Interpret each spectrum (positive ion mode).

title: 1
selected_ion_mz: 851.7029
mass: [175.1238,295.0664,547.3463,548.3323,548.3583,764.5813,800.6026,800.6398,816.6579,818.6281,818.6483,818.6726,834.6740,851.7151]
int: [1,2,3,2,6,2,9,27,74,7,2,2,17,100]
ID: Ion formula probably C53H96NaO6+. Another ion of the same compound would help confirm this. It comes off at 619 s.

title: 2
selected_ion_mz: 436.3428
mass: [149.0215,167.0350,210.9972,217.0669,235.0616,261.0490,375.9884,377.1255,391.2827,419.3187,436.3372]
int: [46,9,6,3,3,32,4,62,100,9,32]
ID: Ion C26H46NO4+, likely [M+NH4]+ of C26H42O4; structure open. Class: Benzene and substituted derivatives. A better scan would help confirm this. Confidence 0.86. It comes off at 640 s.
Assigned peaks: 149.0215 C8H5O3+; 167.0350 C8H7O4+; 391.2827 C24H39O4+ loss of C2H7N; 419.3187 C26H43O4+ loss of NH3; 436.3372 precursor

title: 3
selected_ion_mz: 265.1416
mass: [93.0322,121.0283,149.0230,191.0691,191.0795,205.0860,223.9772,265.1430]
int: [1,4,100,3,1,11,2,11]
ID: Tentatively CCCCOC(=O)c1ccccc1C(=O)OCCC or a related isomer (C15H20O4, [M+H]+). Class: Benzene and substituted derivatives. Confidence 0.51. It comes off at 649 s.
Ranked candidates for C15H20O4 [M+H]+: CCCCOC(=O)c1ccccc1C(=O)OCCC (0.26); other (0.74)
Assigned peaks: 149.0230 C8H5O3+; 205.0860 C12H13O3+ loss of C3H8O; 265.1430 precursor

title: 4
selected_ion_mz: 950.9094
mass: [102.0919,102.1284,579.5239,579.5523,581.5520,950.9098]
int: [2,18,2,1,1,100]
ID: Ion formula probably C60H120NO6+. Confidence 0.77. It comes off at 654 s.
Assigned peaks: 581.5520 C37H73O4+; 950.9098 precursor

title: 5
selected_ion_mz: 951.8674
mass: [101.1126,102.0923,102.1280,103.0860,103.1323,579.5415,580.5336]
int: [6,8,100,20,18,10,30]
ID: Fragments with one fitting formula: 103.0860 C4H11N2O+, 102.1280 C6H16N+. No formula scored well. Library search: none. It comes off at 654 s.

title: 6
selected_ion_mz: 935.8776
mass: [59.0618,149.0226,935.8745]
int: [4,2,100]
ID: Ion formula probably C58H115N2O6+. Another ion of the same compound would help confirm this. Confidence 0.65. It comes off at 668 s.
Assigned peaks: 59.0618 C2H7N2+; 149.0226 C8H5O3+; 935.8745 precursor

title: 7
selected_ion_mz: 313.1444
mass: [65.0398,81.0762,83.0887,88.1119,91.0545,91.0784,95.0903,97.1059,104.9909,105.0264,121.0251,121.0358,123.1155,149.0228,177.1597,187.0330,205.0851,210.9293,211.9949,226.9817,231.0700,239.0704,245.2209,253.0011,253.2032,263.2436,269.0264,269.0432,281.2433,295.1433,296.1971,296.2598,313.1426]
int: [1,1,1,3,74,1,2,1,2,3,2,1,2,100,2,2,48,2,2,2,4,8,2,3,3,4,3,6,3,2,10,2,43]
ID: Likely Benzyl butyl phthalate, CCCCOC(=O)c1ccccc1C(=O)OCc1ccccc1 or a close isomer (C19H20O4, [M+H]+). Class: Benzene and substituted derivatives. Confidence 0.79. It comes off at 675 s.
Ranked candidates for C19H20O4 [M+H]+: Benzyl butyl phthalate, CCCCOC(=O)c1ccccc1C(=O)OCc1ccccc1 (0.44); other (0.56)
Assigned peaks: 91.0545 C7H7+; 149.0228 C8H5O3+; 205.0851 C12H13O3+; 239.0704 C15H11O3+ loss of C4H10O; 313.1426 precursor

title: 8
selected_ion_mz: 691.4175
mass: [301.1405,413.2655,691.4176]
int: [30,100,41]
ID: Ion formula probably C40H60NaO8+. A better scan would help confirm this. Confidence 0.90. It comes off at 676 s.

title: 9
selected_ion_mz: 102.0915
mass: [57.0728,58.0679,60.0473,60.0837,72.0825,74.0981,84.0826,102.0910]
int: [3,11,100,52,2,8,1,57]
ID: Ion formula probably C5H12NO+. It comes off at 699 s.

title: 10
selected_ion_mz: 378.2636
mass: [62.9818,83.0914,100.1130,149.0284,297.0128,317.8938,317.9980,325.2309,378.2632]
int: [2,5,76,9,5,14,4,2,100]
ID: Ion formula probably C22H36NO4+. Confidence 0.66. It comes off at 703 s.
Assigned peaks: 100.1130 C6H14N+; 378.2632 precursor

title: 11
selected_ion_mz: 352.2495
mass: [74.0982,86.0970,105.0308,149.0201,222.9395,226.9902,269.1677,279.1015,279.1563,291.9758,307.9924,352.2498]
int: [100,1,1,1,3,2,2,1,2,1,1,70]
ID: The ion is C20H34NO4+. A better scan would help confirm this. It comes off at 705 s.

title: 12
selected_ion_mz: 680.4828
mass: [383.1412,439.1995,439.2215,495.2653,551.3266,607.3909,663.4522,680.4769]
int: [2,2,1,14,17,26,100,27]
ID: Likely Tris(2,4-di-tert-butylphenyl)phosphate, CC(C)(C)c1ccc(OP(=O)(Oc2ccc(C(C)(C)C)cc2C(C)(C)C)Oc2ccc(C(C)(C)C)cc2C(C)(C)C)c(C(C)(C)C)c1 or a close isomer (C42H63O4P, [M+NH4]+). Class: Organic phosphoric acids and derivatives. Confidence 0.75. It comes off at 706 s.
Ranked candidates for C42H63O4P [M+NH4]+: Tris(2,4-di-tert-butylphenyl)phosphate, CC(C)(C)c1ccc(OP(=O)(Oc2ccc(C(C)(C)C)cc2C(C)(C)C)Oc2ccc(C(C)(C)C)cc2C(C)(C)C)c(C(C)(C)C)c1 (0.36); other (0.64)
Assigned peaks: 495.2653 C30H40O4P+; 551.3266 C34H48O4P+; 607.3909 C38H56O4P+ loss of C4H11N; 663.4522 C42H64O4P+ loss of NH3; 680.4769 precursor

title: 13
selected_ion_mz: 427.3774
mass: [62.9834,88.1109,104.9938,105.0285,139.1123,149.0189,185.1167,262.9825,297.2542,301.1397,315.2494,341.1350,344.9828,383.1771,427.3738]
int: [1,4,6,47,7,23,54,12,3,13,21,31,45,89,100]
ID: The ion is C26H51O4+. It comes off at 731 s.

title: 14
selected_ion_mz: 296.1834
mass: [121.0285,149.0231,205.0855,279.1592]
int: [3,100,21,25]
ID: Likely Dibutyl phthalate, CCCCOC(=O)c1ccccc1C(=O)OCCCC or a close isomer (C16H22O4, [M+NH4]+). Class: Benzene and substituted derivatives. Confidence 0.90. It comes off at 746 s.
Ranked candidates for C16H22O4 [M+NH4]+: Dibutyl phthalate, CCCCOC(=O)c1ccccc1C(=O)OCCCC (0.45); Diisobutyl phthalate, CC(C)COC(=O)c1ccccc1C(=O)OCC(C)C (0.03); other (0.52)
Assigned peaks: 149.0231 C8H5O3+; 279.1592 C16H23O4+ loss of NH3

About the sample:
Organism or sample type: Mus musculus
Sample: run type: standard; strain: C57BL/6; material: lipid standards
Study: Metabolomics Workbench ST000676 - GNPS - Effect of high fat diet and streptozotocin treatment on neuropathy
